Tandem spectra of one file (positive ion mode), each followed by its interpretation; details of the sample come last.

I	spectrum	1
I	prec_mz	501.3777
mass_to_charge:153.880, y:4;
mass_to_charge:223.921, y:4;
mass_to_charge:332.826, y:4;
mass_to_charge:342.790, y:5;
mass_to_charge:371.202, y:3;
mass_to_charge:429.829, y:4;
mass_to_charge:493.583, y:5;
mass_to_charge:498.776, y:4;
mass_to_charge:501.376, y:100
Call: Ion formula probably C26H54NaO7+. This ion alone may not settle the call. RT 578 s.

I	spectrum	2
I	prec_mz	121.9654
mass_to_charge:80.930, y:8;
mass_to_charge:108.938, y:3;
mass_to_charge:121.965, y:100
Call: Likely inorganic or metal-containing ion. A better scan would help confirm this. (p = 0.76). RT 585 s.

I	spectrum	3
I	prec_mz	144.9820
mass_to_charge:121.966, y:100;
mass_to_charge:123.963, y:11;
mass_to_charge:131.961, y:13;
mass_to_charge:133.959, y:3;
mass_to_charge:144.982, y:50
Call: Likely inorganic or metal-containing ion. (p = 0.80). RT 572 s.

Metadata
Source: Citrus medica
Mass spectrometer: maXis 4G
Extract: ethanol
Material: leaf
Strain: Citron
Title: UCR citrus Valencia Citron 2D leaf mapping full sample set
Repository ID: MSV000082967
